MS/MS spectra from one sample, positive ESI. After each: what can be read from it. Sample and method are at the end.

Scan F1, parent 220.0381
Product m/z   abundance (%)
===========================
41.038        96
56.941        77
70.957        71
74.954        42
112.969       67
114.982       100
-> Likely inorganic or metal-containing ion. RT 0.4 min. CE 20.

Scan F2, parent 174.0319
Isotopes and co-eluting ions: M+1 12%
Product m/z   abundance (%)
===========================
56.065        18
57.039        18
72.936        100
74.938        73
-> Likely inorganic or metal-containing ion. RT 0.4 min. CE 20.

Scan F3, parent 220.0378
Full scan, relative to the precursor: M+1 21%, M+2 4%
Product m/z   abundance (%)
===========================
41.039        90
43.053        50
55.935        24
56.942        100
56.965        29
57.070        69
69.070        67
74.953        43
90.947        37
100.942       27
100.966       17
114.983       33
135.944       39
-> Likely inorganic or metal-containing ion. RT 0.4 min. CE 20.

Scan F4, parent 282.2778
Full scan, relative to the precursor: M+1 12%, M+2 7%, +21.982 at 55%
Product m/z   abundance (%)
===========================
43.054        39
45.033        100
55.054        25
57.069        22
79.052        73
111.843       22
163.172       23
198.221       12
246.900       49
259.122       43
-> Ion formula C18H36NO+; adduct and structure open. Much of the strong signal is not assigned to this ion. RT 0.4 min. CE 20.

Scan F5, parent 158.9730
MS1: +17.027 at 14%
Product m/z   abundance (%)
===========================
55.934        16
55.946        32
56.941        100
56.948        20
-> Likely inorganic or metal-containing ion. RT 0.4 min. CE 20.

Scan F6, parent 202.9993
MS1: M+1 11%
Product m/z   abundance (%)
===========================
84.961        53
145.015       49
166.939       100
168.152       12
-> Likely inorganic or metal-containing ion. RT 0.4 min. CE 20.

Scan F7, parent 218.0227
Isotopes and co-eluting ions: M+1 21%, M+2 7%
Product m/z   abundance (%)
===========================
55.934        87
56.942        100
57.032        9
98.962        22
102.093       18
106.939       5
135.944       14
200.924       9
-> Likely inorganic or metal-containing ion. RT 0.4 min. CE 20.

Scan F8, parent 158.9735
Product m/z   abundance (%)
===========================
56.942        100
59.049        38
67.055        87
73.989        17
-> Likely inorganic or metal-containing ion. This scan alone may not settle the call. RT 0.4 min. CE 20.

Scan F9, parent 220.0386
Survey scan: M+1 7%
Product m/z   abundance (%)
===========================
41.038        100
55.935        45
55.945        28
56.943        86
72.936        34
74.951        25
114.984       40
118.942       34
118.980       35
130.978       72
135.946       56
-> Likely inorganic or metal-containing ion. RT 0.4 min. CE 20.

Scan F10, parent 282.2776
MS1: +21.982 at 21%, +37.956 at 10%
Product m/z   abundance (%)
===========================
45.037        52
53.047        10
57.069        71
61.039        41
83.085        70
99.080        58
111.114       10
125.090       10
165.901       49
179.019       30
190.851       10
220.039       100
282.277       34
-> Ion formula C18H36NO+; adduct and structure open. This scan alone may not settle the call. Much of the strong signal is not assigned to this ion. RT 0.4 min. CE 20.

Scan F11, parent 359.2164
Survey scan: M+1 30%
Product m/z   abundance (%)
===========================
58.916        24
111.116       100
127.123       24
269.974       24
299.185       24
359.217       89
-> Fragments with one fitting formula: 111.116 C8H15+. Tentative formulas, best first: C17H31N2O6+ (score 0.16, explains 50%). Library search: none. RT 0.4 min. CE 20.

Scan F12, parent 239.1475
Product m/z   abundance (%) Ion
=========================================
43.054        29            C3H7+
45.034        100           C2H5O+
194.887       6
210.872       26
-> Likely formula C10H22O6 ([M+H]+, ion C10H23O6+). Likely class: Organooxygen compounds. This scan alone may not settle the call. The spectrum may be mixed. RT 0.4 min. CE 20.
Chance of each structure for C10H22O6 [M+H]+: 26% pentaethylene glycol, OCCOCCOCCOCCOCCO | 74% other

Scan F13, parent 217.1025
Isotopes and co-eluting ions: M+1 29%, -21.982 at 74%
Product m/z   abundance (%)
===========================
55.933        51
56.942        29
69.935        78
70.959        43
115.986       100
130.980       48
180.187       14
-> Likely inorganic or metal-containing ion. This scan alone may not settle the call. RT 0.4 min. CE 20.

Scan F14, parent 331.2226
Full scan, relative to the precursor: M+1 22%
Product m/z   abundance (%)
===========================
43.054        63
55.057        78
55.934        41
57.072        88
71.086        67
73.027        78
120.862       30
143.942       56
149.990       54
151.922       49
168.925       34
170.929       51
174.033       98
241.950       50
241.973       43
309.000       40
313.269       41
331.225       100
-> Fragments with one fitting formula: 71.086 C5H11+, 43.054 C3H7+. Formula: undetermined. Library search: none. RT 0.4 min. CE 20.

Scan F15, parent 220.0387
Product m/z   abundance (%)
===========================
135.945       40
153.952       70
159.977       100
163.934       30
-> Likely inorganic or metal-containing ion. RT 0.4 min. CE 20.

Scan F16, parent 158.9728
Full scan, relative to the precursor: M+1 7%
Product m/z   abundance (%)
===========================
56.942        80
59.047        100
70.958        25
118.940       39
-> Likely inorganic or metal-containing ion. RT 0.4 min. CE 20.

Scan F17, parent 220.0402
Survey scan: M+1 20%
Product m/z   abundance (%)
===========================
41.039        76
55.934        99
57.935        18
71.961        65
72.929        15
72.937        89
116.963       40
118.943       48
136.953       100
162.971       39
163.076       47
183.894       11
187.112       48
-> Likely inorganic or metal-containing ion. RT 0.4 min. CE 20.

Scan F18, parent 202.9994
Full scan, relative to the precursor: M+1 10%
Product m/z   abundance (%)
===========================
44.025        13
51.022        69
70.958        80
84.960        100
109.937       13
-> Likely inorganic or metal-containing ion. RT 0.5 min. CE 20.

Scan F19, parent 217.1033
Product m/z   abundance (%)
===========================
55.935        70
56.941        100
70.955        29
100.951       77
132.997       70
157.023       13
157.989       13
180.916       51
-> Likely inorganic or metal-containing ion. This scan alone may not settle the call. RT 0.5 min. CE 20.

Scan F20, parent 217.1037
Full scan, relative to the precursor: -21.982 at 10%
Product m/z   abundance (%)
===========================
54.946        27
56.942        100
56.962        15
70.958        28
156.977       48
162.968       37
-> Likely inorganic or metal-containing ion. This scan alone may not settle the call. RT 0.5 min. CE 20.

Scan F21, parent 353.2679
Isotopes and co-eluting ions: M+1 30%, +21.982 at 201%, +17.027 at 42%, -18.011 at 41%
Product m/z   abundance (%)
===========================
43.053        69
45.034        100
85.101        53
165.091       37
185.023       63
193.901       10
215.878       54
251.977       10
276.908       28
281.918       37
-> Fragments with one fitting formula: 165.091 C10H13O2+, 85.101 C6H13+, 45.034 C2H5O+. Formula: undetermined. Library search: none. RT 0.5 min. CE 20.

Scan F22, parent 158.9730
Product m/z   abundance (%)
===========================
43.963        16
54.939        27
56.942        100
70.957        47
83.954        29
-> Likely inorganic or metal-containing ion. RT 0.5 min. CE 20.

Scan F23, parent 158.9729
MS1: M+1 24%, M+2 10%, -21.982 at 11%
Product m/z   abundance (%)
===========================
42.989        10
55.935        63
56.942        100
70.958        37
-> Probably not a sample metabolite as such: iron adduct ion, FeC4H7O3+. RT 0.5 min. CE 20.

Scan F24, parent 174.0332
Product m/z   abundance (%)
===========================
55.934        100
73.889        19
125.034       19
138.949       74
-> Likely inorganic or metal-containing ion. RT 0.5 min. CE 20.

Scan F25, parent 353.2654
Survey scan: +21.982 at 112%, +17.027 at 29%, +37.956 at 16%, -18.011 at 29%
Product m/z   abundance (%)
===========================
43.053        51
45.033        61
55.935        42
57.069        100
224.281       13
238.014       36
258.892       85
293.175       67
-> Fragments with one fitting formula: 45.033 C2H5O+, 43.053 C3H7+. Formula: undetermined. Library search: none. RT 0.5 min. CE 20.

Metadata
Organism or sample type: Homo sapiens
Acquired on: Bruker TIMS tof MS
Extract: FASP residue (concentrate)
Material: urine
Sample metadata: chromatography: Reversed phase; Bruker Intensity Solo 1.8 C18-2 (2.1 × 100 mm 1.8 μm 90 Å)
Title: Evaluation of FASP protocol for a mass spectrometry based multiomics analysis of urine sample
